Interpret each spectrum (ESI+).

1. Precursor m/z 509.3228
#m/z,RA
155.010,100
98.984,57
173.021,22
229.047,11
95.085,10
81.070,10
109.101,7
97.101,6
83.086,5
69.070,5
A weak lead: LPG O-19:2, C25H49O8P, [M+H]+. It comes off at 7.2 min.
Fragment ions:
- 69.070 = C5H9+
- 81.070 = C6H9+
- 83.086 = C6H11+
- 95.085 = C7H11+
- 97.101 = C7H13+
- 98.984 = H4O4P+
- 109.101 = C8H13+
- 155.010 = C3H8O5P+
- 173.021 = C3H10O6P+
- 229.047 = C6H14O7P+

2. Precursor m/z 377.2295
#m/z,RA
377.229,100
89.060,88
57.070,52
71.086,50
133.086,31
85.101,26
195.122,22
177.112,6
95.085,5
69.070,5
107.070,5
Likely formula C20H34O5 ([M+Na]+, ion C20H34NaO5+). A better scan would help confirm this. It comes off at 7.2 min.
Fragment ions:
- 57.070 = C4H9+
- 69.070 = C5H9+
- 71.086 = C5H11+
- 85.101 = C6H13+
- 95.085 = C7H11+
- 107.070 = C4H11O3+
- 195.122 = C8H19O5+
- 377.229 = precursor

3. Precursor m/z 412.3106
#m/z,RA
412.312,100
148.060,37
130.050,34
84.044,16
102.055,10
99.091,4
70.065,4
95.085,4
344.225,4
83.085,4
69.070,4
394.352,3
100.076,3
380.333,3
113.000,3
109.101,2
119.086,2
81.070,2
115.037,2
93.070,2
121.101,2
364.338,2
By mass alone: 148.060 C5H10NO4+, 130.050 C5H8NO3+, 119.086 C9H11+, 109.101 C8H13+, 102.055 C4H8NO2+, 100.076 C5H10NO+, 99.091 C5H11N2+, 95.085 C7H11+, 93.070 C7H9+, 84.044 C4H6NO+, 83.085 C6H11+, 81.070 C6H9+, 70.065 C4H8N+, 69.070 C5H9+. Possible markers: 84.044 (glutamate or glutamine fragment). It comes off at 7.2 min.

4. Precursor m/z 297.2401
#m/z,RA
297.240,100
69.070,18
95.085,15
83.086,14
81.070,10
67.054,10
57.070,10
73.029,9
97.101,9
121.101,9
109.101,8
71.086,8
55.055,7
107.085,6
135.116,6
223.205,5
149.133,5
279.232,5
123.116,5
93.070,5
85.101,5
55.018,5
By mass alone: 135.116 C10H15+, 123.116 C9H15+, 109.101 C8H13+, 97.101 C7H13+, 95.085 C7H11+, 93.070 C7H9+, 85.101 C6H13+, 83.086 C6H11+, 81.070 C6H9+, 73.029 C3H5O2+, 71.086 C5H11+, 69.070 C5H9+, 67.054 C5H7+, 57.070 C4H9+, 55.055 C4H7+, 55.018 C3H3O+. Formula candidates: C16H34NaO3+ 0.10. It comes off at 7.2 min.

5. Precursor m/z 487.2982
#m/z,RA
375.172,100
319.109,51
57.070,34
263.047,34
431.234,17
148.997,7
Tentatively CC(C)(C)c1cc2c(c(C(C)(C)C)c1)OP(=O)(O)Oc1c(cc(C(C)(C)C)cc1C(C)(C)C)C2 (C29H43O4P, [M+H]+). Likely class: Organic phosphoric acids and derivatives. It comes off at 7.3 min.
Chance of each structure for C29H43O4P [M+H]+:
- CC(C)(C)c1cc2c(c(C(C)(C)C)c1)OP(=O)(O)Oc1c(cc(C(C)(C)C)cc1C(C)(C)C)C2, p=0.53
- CC(C)(C)c1ccc2c(C(C)(C)C)c1Cc1c(C(C)(C)C)ccc(c1C(C)(C)C)OP(=O)(O)O2, p=0.04
- COP1(=O)Oc2c(cc(C(C)(C)C)cc2C(C)(C)C)-c2cc(C(C)(C)C)cc(C(C)(C)C)c2O1, p=0.04
- CC(C)(C)c1cc2c(c(C(C)(C)C)c1)Cc1c(cc(C(C)(C)C)cc1C(C)(C)C)OP(=O)(O)O2, p=0.04
- none of these, p=0.35
Fragment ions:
- 57.070 = C4H9+
- 263.047 = C13H12O4P+
- 319.109 = C17H20O4P+
- 375.172 = C21H28O4P+
- 431.234 = C25H36O4P+ loss of C4H8

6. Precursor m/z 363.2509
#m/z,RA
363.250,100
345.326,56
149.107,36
Tentative composition C20H36NaO4+. A better scan would help confirm this. It comes off at 7.3 min.

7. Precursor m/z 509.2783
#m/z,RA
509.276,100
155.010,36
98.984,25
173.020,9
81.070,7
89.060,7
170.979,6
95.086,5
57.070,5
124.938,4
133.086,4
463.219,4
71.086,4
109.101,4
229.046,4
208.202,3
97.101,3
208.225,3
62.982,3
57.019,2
By mass alone: 133.086 C6H13O3+, 109.101 C8H13+, 97.101 C7H13+, 95.086 C7H11+, 89.060 C4H9O2+, 81.070 C6H9+, 71.086 C5H11+, 57.070 C4H9+. Possible markers: 89.060 (polyethylene glycol unit). It comes off at 7.3 min.

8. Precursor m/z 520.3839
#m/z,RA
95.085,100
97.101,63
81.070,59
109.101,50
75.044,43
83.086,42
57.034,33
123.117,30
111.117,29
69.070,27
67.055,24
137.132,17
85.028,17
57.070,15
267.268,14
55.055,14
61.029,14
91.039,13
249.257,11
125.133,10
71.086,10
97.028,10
Formula candidates: C27H54NO8+ 0.76. Assuming C27H54NO8+: fragment formulas: 267.268 C18H35O+, 249.257 C18H33+, 137.132 C10H17+, 125.133 C9H17+, 123.117 C9H15+, 111.117 C8H15+, 109.101 C8H13+, 97.101 C7H13+, 97.028 C5H5O2+, 95.085 C7H11+, 91.039 C3H7O3+, 85.028 C4H5O2+, 83.086 C6H11+, 81.070 C6H9+, 75.044 C3H7O2+, 71.086 C5H11+, 69.070 C5H9+, 67.055 C5H7+, 61.029 C2H5O2+, 57.070 C4H9+, 57.034 C3H5O+, 55.055 C4H7+. It comes off at 7.3 min.

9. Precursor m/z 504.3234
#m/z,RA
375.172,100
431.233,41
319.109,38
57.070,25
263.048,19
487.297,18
Tentatively CC(C)(C)c1cc2c(c(C(C)(C)C)c1)OP(=O)(O)Oc1c(cc(C(C)(C)C)cc1C(C)(C)C)C2 (C29H43O4P, [M+NH4]+). It comes off at 7.3 min.
Chance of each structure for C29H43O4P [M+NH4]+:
- CC(C)(C)c1cc2c(c(C(C)(C)C)c1)OP(=O)(O)Oc1c(cc(C(C)(C)C)cc1C(C)(C)C)C2, p=0.63
- none of these, p=0.37
Fragment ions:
- 57.070 = C4H9+
- 319.109 = C17H20O4P+
- 375.172 = C21H28O4P+
- 431.233 = C25H36O4P+ loss of C4H11N
- 487.297 = C29H44O4P+ loss of NH3

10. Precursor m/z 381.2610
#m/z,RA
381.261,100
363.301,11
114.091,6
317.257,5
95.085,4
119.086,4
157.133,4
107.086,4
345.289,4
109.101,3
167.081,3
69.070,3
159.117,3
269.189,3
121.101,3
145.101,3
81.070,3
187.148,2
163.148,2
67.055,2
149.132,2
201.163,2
Tentative composition C20H38NaO5+. Another ion of the same compound would help confirm this. It comes off at 7.3 min.
Fragment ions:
- 67.055 = C5H7+
- 69.070 = C5H9+
- 81.070 = C6H9+
- 95.085 = C7H11+
- 107.086 = C8H11+
- 109.101 = C8H13+
- 119.086 = C9H11+
- 145.101 = C11H13+
- 149.132 = C11H17+
- 159.117 = C12H15+
- 163.148 = C12H19+
- 187.148 = C14H19+
- 201.163 = C15H21+
- 381.261 = precursor

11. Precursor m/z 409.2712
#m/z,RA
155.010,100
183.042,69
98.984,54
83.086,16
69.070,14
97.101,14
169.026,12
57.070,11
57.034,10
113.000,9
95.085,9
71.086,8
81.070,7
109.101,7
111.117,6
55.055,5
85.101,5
Tentative composition C20H42O6P+. It comes off at 7.3 min.
Fragment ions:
- 55.055 = C4H7+
- 57.034 = C3H5O+
- 57.070 = C4H9+
- 69.070 = C5H9+
- 71.086 = C5H11+
- 81.070 = C6H9+
- 83.086 = C6H11+
- 85.101 = C6H13+
- 95.085 = C7H11+
- 97.101 = C7H13+
- 98.984 = H4O4P+
- 109.101 = C8H13+
- 111.117 = C8H15+
- 113.000 = CH6O4P+
- 155.010 = C3H8O5P+
- 169.026 = C4H10O5P+
- 183.042 = C5H12O5P+

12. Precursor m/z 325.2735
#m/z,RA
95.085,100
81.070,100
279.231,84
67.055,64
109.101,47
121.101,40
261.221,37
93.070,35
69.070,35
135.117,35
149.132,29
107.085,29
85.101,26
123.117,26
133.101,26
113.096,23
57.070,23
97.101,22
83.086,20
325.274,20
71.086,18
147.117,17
Likely formula C20H36O3 ([M+H]+, ion C20H37O3+). Likely class: Fatty Acyls. It comes off at 7.3 min.
Fragment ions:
- 57.070 = C4H9+
- 67.055 = C5H7+
- 69.070 = C5H9+
- 71.086 = C5H11+
- 81.070 = C6H9+
- 83.086 = C6H11+
- 85.101 = C6H13+
- 93.070 = C7H9+
- 95.085 = C7H11+
- 97.101 = C7H13+
- 107.085 = C8H11+
- 109.101 = C8H13+
- 113.096 = C7H13O+
- 123.117 = C9H15+
- 133.101 = C10H13+
- 135.117 = C10H15+
- 147.117 = C11H15+
- 149.132 = C11H17+
- 261.221 = C18H29O+ loss of C2H8O2
- 279.231 = C18H31O2+ loss of C2H6O
- 325.274 = precursor

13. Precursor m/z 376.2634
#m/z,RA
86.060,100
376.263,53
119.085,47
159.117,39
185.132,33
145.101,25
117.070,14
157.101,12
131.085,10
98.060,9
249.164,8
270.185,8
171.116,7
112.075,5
Tentative composition C26H34NO+. It comes off at 7.3 min.
Fragment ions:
- 86.060 = C4H8NO+
- 98.060 = C5H8NO+
- 112.075 = C6H10NO+
- 117.070 = C9H9+
- 119.085 = C9H11+
- 131.085 = C10H11+
- 145.101 = C11H13+
- 157.101 = C12H13+
- 159.117 = C12H15+
- 171.116 = C13H15+
- 185.132 = C14H17+
- 249.164 = C19H21+
- 270.185 = C18H24NO+
- 376.263 = precursor

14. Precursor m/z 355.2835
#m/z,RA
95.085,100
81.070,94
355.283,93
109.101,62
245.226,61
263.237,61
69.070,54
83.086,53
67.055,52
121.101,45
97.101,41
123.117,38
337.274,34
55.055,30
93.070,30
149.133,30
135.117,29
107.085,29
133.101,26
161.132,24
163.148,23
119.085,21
Likely formula C21H38O4 ([M+H]+, ion C21H39O4+). It comes off at 7.3 min.
Fragment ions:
- 55.055 = C4H7+
- 67.055 = C5H7+
- 69.070 = C5H9+
- 81.070 = C6H9+
- 83.086 = C6H11+
- 93.070 = C7H9+
- 95.085 = C7H11+
- 97.101 = C7H13+
- 107.085 = C8H11+
- 109.101 = C8H13+
- 119.085 = C9H11+
- 123.117 = C9H15+
- 133.101 = C10H13+
- 135.117 = C10H15+
- 149.133 = C11H17+
- 161.132 = C12H17+
- 163.148 = C12H19+
- 245.226 = C18H29+
- 263.237 = C18H31O+ loss of C3H8O3
- 337.274 = C21H37O3+ loss of H2O
- 355.283 = precursor

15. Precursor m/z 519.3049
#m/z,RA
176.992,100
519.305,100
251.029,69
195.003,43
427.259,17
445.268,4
A weak lead: LPG O-18:1, C24H49O8P, [M+Na]+. It comes off at 7.3 min.
Fragment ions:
- 176.992 = C3H7NaO5P+
- 195.003 = C3H9NaO6P+
- 251.029 = C6H13NaO7P+
- 427.259 = C21H41NaO5P+ loss of C3H8O3
- 445.268 = C21H43NaO6P+ loss of C3H6O2
- 519.305 = precursor

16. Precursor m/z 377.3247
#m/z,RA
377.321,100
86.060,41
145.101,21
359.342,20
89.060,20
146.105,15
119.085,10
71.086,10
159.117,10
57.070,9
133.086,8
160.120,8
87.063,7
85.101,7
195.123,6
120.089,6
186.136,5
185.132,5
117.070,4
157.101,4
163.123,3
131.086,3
By mass alone: 159.117 C12H15+, 157.101 C12H13+, 145.101 C11H13+, 133.086 C6H13O3+, 131.086 C10H11+, 119.085 C9H11+, 117.070 C9H9+, 89.060 C4H9O2+, 86.060 C4H8NO+, 85.101 C6H13+, 71.086 C5H11+. Possible markers: 133.086 (polyethylene glycol unit), 89.060 (polyethylene glycol unit). It comes off at 7.4 min.

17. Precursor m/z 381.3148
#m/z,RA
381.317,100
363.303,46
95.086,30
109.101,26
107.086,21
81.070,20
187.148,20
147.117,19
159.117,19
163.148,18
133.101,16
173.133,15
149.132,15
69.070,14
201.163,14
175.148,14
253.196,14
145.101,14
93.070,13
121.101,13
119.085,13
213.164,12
Tentative composition C27H41O+. Likely class: Steroids and steroid derivatives. It comes off at 7.4 min.
Chance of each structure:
- 3-hydroxy-5-cholestenoic acid, CC(CCCC(C)C1CCC2C3CC=C4CC(O)CCC4(C)C3CCC12C)C(=O)O as [M+H-2H2O]+, p=0.07
- epoxy-7alpha-hydroxycholesterol, CC(CCC1OC1(C)C)C1CCC2C3C(O)C=C4CC(O)CCC4(C)C3CCC12C as [M+H-2H2O]+, p=0.06
- Secalciferol, C=C1CCC(O)CC1=CC=C1CCCC2(C)C1CCC2C(C)CCC(O)C(C)(C)O as [M+H-2H2O]+, p=0.06
- CC(C=CC1CC1C)C1CCC2C3=CC=C4CC(O)CCC4(C)C3CCC21C as [M+H]+, p=0.04
- none of these, p=0.77
Fragment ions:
- 69.070 = C5H9+
- 81.070 = C6H9+
- 93.070 = C7H9+
- 95.086 = C7H11+
- 107.086 = C8H11+
- 109.101 = C8H13+
- 119.085 = C9H11+
- 133.101 = C10H13+
- 145.101 = C11H13+
- 147.117 = C11H15+
- 149.132 = C11H17+
- 159.117 = C12H15+
- 163.148 = C12H19+
- 173.133 = C13H17+
- 175.148 = C13H19+
- 187.148 = C14H19+
- 201.163 = C15H21+
- 213.164 = C16H21+
- 253.196 = C19H25+
- 381.317 = precursor

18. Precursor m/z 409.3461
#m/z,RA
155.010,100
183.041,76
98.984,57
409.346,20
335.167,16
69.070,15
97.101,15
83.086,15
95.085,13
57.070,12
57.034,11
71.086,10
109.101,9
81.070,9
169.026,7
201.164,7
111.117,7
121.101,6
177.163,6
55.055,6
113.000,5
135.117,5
Tentative composition C29H45O+. Much of the strong signal is not assigned to this ion. It comes off at 7.4 min.

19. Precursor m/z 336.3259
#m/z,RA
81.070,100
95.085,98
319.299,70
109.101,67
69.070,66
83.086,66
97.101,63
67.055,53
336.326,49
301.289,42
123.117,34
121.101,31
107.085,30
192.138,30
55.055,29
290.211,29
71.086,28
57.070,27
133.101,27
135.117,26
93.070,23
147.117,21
A weak lead: FA 22:2 amide, C22H41NO, [M+H]+. It comes off at 7.4 min.
Fragment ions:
- 55.055 = C4H7+
- 57.070 = C4H9+
- 67.055 = C5H7+
- 69.070 = C5H9+
- 71.086 = C5H11+
- 81.070 = C6H9+
- 83.086 = C6H11+
- 93.070 = C7H9+
- 95.085 = C7H11+
- 97.101 = C7H13+
- 107.085 = C8H11+
- 109.101 = C8H13+
- 123.117 = C9H15+
- 133.101 = C10H13+
- 135.117 = C10H15+
- 147.117 = C11H15+
- 301.289 = C22H37+ loss of H2O + NH3
- 319.299 = C22H39O+ loss of NH3
- 336.326 = precursor

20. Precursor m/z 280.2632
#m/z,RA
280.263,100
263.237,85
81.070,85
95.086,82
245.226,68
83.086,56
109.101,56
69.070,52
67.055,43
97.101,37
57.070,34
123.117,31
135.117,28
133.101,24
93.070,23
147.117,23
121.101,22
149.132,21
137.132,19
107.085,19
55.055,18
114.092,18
Ion formula C18H34NO+; adduct and structure open. Likely class: Fatty Acyls. It comes off at 7.4 min.
Fragment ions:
- 55.055 = C4H7+
- 57.070 = C4H9+
- 67.055 = C5H7+
- 69.070 = C5H9+
- 81.070 = C6H9+
- 83.086 = C6H11+
- 93.070 = C7H9+
- 95.086 = C7H11+
- 97.101 = C7H13+
- 107.085 = C8H11+
- 109.101 = C8H13+
- 114.092 = C6H12NO+
- 123.117 = C9H15+
- 133.101 = C10H13+
- 135.117 = C10H15+
- 137.132 = C10H17+
- 147.117 = C11H15+
- 149.132 = C11H17+
- 245.226 = C18H29+ loss of H2O + NH3
- 263.237 = C18H31O+ loss of NH3
- 280.263 = precursor

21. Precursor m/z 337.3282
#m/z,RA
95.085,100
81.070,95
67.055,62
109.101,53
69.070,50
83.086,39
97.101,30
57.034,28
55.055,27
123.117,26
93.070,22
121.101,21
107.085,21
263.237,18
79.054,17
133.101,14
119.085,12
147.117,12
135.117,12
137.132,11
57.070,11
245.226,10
By mass alone: 137.132 C10H17+, 135.117 C10H15+, 133.101 C10H13+, 123.117 C9H15+, 119.085 C9H11+, 109.101 C8H13+, 107.085 C8H11+, 97.101 C7H13+, 95.085 C7H11+, 93.070 C7H9+, 83.086 C6H11+, 81.070 C6H9+, 79.054 C6H7+, 69.070 C5H9+, 67.055 C5H7+, 57.070 C4H9+, 57.034 C3H5O+. It comes off at 7.4 min.

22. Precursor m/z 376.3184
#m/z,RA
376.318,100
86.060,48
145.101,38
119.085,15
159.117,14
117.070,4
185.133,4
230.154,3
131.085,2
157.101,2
By mass alone: 159.117 C12H15+, 145.101 C11H13+, 119.085 C9H11+, 117.070 C9H9+, 86.060 C4H8NO+. It comes off at 7.4 min.

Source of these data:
Source given for the study: environmental samples
Instrument: Q Exactive
Method: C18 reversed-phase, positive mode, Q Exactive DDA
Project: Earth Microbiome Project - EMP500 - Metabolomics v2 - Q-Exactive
